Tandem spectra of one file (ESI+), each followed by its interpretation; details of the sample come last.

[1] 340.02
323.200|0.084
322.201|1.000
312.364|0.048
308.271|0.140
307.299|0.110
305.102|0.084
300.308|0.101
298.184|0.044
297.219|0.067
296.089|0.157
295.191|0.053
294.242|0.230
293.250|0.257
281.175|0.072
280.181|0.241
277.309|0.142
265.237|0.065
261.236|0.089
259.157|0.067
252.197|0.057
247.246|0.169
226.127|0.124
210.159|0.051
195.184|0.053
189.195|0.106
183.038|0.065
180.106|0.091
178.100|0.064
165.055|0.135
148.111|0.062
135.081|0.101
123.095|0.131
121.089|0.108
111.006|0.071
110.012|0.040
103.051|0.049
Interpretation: By mass alone: 135.081 C9H11O+. RT = 368 s

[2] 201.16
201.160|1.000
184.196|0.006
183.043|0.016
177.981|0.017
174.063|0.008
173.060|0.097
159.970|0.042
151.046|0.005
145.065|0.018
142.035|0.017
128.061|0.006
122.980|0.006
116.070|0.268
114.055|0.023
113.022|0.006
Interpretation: By mass alone: 116.070 C5H10NO2+, 114.055 C5H8NO2+. RT = 278 s

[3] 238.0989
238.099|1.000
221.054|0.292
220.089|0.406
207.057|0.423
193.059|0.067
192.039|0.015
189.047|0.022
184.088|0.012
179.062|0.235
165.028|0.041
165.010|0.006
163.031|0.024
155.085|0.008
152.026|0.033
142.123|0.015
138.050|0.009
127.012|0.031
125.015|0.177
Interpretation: Unassigned. RT = 431 s

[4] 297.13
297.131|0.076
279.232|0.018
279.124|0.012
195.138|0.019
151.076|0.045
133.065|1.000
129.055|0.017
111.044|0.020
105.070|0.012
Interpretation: Not annotated. RT = 368 s

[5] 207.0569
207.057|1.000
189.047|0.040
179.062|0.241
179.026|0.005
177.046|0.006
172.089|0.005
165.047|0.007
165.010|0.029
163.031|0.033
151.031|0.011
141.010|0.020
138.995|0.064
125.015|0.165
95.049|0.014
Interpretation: No confident match or formula. RT = 337 s

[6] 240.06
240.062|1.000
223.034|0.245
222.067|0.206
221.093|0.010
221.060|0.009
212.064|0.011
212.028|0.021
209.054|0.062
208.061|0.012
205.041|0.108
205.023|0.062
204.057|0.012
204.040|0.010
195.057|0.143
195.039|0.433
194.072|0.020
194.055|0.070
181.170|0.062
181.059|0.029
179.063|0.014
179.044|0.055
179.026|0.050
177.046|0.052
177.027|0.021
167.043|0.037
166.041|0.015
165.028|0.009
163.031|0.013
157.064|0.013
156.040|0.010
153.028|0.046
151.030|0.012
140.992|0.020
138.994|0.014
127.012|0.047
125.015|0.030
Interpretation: Probably not a sample metabolite as such: calcium adduct ion, CaC9H16N2OS+. Confidence 0.61. RT = 327 s

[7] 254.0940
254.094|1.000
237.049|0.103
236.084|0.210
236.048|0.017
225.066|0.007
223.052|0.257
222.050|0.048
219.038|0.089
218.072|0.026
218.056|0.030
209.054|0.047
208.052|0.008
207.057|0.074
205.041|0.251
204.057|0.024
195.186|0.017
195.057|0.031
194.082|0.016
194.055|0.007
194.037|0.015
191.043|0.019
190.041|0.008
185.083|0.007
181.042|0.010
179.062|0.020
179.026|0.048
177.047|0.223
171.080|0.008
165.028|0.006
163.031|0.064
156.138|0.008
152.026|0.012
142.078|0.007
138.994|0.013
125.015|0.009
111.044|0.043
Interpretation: Unknown. RT = 318 s

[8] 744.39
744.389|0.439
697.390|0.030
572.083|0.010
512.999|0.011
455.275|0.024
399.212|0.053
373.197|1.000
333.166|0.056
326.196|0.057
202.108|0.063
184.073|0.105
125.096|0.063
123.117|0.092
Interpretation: By mass alone: 123.117 C9H15+. RT = 524 s

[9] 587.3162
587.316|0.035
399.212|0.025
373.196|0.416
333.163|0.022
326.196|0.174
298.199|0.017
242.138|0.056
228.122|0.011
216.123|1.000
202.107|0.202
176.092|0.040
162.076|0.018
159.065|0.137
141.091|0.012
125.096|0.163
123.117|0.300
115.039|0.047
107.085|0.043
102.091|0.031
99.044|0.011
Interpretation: By mass alone: 123.117 C9H15+. RT = 494 s

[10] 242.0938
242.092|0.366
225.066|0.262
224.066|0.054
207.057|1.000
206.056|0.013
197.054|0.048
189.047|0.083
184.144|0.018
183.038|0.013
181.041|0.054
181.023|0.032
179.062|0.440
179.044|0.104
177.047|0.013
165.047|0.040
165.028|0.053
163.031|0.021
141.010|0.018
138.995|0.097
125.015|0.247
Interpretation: Unassigned. RT = 263 s

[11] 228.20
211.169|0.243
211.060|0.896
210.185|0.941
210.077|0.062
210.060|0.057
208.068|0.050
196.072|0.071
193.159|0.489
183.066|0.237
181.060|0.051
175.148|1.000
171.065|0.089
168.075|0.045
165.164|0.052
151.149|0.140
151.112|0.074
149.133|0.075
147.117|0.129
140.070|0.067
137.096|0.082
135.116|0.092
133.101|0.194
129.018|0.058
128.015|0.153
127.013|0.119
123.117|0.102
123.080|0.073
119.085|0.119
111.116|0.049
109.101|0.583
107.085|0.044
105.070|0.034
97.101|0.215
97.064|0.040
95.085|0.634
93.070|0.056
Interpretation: Unassigned. RT = 358 s

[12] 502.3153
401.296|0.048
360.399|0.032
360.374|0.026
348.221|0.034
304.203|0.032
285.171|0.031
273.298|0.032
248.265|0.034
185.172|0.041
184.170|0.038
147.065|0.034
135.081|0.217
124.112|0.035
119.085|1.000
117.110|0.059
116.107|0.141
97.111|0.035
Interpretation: By mass alone: 135.081 C9H11O+, 119.085 C9H11+. RT = 534 s

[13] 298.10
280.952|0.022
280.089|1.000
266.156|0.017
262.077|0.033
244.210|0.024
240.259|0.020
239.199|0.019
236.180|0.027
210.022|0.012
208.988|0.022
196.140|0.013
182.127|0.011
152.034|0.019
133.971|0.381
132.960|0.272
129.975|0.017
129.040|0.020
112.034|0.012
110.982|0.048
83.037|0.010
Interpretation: No annotation. RT = 444 s

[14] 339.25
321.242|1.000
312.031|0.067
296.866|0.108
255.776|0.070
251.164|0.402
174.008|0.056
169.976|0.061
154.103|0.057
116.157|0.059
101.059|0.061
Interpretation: Unassigned. RT = 385 s

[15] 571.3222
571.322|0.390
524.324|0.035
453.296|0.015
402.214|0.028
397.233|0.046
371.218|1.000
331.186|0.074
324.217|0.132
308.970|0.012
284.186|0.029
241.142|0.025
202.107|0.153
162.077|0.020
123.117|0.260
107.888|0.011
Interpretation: By mass alone: 123.117 C9H15+. RT = 458 s

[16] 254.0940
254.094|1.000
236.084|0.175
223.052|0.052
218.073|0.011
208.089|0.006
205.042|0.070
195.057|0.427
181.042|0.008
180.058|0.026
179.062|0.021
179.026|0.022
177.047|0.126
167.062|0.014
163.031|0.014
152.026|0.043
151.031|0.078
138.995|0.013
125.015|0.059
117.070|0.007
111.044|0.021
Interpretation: Not annotated. RT = 258 s

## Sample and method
Sample origin: Papio anubis
Acquired on: LTQ Orbitrap Velos (Thermo Scientific)
Preparation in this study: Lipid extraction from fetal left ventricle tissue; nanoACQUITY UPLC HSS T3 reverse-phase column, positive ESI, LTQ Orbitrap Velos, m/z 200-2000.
Sample metadata: material: fetal cardiac tissue
Title: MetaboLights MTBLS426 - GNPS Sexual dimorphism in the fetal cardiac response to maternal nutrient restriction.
